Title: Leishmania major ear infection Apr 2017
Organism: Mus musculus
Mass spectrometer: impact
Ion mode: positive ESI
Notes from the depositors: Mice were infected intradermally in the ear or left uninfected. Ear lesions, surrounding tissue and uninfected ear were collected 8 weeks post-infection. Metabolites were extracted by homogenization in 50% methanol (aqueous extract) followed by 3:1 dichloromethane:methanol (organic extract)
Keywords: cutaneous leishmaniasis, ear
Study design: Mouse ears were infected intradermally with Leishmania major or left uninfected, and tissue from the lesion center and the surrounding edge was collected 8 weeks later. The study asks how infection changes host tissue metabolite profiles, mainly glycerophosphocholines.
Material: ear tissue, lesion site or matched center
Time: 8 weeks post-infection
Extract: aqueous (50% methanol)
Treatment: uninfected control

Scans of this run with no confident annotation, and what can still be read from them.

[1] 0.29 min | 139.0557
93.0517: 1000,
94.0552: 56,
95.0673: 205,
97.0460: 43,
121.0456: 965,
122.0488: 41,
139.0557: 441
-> Neutral losses: H2O to 121.0456, CO2 to 95.0673, CH2O2 to 93.0517. Formula: undetermined. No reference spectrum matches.

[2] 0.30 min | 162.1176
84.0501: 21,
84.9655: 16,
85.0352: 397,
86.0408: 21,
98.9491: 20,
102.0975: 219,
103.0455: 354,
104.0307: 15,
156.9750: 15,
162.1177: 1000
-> Neutral losses: C3H9N to 103.0455, C2H4O2 to 102.0975. Formula: undetermined. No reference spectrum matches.

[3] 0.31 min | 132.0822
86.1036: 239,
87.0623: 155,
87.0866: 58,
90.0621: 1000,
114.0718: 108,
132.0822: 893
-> Neutral losses: H2O to 114.0718, CH3NO to 87.0623. Formula: undetermined. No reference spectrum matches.

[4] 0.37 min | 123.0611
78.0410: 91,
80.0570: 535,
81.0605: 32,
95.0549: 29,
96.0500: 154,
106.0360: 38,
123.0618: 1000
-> Neutral losses: HCN to 96.0500, CH3NO to 78.0410. Formula: undetermined. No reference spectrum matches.

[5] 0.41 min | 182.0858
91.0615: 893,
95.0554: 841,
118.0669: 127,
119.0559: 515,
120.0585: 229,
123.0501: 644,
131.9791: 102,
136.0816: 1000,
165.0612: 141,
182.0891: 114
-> Neutral losses: NH3 to 165.0612, CH2O2 to 136.0816. Formula: undetermined. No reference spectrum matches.

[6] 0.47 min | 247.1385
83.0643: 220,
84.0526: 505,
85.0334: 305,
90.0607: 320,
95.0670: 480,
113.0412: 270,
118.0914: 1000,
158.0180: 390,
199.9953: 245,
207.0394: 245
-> Formula: undetermined. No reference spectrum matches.

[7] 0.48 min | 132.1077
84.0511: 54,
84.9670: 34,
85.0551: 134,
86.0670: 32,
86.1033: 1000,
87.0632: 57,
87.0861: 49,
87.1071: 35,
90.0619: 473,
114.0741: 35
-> Neutral losses: C3H6 to 90.0619, CH2O2 to 86.1033. Formula: undetermined. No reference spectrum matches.

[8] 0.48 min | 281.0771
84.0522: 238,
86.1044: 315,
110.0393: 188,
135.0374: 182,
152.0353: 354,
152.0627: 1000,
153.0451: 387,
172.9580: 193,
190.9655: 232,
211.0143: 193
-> Neutral losses: C5H7NO3 to 152.0353. Formula candidates: C12H13N2O6+ 0.32. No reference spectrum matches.

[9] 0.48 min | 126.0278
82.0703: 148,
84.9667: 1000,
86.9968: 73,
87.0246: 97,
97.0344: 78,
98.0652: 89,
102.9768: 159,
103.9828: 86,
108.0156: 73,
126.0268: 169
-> Likely inorganic or metal-containing ion. (p = 0.80)

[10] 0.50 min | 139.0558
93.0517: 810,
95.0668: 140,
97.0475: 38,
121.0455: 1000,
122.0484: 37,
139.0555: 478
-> Neutral losses: H2O to 121.0455, CO2 to 95.0668, CH2O2 to 93.0517. Formula: undetermined. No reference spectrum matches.

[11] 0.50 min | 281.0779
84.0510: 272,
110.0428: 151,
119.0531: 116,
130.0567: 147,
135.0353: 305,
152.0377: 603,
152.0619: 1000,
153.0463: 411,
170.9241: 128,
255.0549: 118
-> Neutral losses: C5H7NO3 to 152.0377. Formula: undetermined. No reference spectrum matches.

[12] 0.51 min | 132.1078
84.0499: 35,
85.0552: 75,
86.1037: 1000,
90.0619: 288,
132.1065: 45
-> Neutral losses: C3H6 to 90.0619, CH2O2 to 86.1037. Formula: undetermined. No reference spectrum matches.

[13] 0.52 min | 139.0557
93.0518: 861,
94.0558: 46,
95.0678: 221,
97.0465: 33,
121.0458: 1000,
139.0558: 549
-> Neutral losses: H2O to 121.0458, CH2O2 to 93.0518. Formula: undetermined. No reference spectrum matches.

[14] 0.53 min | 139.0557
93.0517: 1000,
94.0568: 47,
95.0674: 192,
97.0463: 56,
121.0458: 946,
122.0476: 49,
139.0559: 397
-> Neutral losses: H2O to 121.0458, CO2 to 95.0674, CH2O2 to 93.0517. Formula: undetermined. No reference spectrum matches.

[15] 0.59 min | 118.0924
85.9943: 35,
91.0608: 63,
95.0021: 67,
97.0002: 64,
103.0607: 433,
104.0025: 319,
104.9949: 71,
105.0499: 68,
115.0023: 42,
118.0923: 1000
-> Formula: undetermined. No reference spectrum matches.

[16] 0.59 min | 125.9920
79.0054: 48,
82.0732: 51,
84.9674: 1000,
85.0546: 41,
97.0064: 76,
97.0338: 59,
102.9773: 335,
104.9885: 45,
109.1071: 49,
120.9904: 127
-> Likely inorganic or metal-containing ion. (p = 0.80)

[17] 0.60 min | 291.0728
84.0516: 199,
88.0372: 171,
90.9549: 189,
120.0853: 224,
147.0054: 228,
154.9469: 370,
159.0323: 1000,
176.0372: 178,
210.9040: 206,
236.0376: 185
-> Neutral losses: C5H8O4 to 159.0323. Formula: undetermined. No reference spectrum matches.

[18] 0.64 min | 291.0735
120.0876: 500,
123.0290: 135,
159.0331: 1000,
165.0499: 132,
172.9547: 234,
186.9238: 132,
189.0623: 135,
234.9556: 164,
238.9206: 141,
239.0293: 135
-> Neutral losses: C5H8O4 to 159.0331. Formula: undetermined. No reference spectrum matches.

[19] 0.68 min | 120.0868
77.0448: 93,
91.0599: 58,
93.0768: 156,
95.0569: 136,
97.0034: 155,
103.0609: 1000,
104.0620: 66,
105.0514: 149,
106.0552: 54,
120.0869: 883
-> Neutral losses: NH3 to 103.0609, HCN to 93.0768. Formula: undetermined. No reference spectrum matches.

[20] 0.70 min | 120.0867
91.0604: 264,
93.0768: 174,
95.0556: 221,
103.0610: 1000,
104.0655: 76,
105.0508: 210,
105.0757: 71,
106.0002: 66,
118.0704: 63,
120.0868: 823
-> Neutral losses: NH3 to 103.0610, HCN to 93.0768. Formula: undetermined. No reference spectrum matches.

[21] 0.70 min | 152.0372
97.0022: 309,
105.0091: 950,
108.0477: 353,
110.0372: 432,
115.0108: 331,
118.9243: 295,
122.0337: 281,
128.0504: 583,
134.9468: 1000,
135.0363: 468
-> Neutral losses: CO2 to 108.0477. Formula: undetermined. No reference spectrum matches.

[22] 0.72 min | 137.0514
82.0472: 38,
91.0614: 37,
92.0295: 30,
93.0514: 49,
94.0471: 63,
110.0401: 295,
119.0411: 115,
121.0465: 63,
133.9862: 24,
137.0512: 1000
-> Neutral losses: H2O to 119.0411, HCN to 110.0401, HNCO to 94.0471, CH3NO to 92.0295. Formula: undetermined. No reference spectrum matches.

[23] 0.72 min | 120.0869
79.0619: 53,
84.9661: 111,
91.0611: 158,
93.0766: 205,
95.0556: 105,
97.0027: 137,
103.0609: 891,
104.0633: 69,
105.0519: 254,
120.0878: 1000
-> Neutral losses: NH3 to 103.0609, HCN to 93.0766. Formula: undetermined. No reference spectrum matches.

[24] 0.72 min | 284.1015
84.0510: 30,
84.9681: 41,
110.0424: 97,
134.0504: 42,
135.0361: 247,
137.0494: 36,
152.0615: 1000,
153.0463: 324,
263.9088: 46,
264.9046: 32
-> The ion is C10H14N5O5+. A better scan would help confirm this. Much of the strong signal is not assigned to this ion.

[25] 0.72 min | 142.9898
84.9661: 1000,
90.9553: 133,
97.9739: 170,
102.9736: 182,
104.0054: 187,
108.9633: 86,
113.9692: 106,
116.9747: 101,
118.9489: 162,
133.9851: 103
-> Likely inorganic or metal-containing ion. (p = 0.80)

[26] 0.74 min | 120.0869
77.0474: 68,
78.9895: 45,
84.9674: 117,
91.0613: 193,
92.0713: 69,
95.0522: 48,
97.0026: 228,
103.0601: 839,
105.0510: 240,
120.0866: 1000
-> Neutral losses: NH3 to 103.0601. Formula: undetermined. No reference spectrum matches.

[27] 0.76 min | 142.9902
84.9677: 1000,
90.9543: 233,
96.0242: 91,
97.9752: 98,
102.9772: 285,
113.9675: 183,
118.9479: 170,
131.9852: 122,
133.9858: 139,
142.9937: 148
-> Likely inorganic or metal-containing ion. (p = 0.80)

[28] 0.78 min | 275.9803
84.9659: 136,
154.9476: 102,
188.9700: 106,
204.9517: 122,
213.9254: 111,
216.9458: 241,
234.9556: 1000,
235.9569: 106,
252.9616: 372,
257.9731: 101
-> Likely inorganic or metal-containing ion. A better scan would help confirm this. (p = 0.54)

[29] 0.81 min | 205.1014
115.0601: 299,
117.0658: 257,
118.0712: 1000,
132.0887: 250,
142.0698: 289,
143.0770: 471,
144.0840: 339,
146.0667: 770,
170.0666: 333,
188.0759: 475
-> Neutral losses: NH3 to 188.0759. Formula: undetermined. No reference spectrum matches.

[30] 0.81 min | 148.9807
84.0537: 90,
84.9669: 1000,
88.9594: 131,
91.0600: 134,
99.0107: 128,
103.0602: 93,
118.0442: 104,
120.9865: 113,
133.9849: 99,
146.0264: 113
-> Neutral losses: CO to 120.9865, C2H4O2 to 88.9594. Formula: undetermined. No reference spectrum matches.
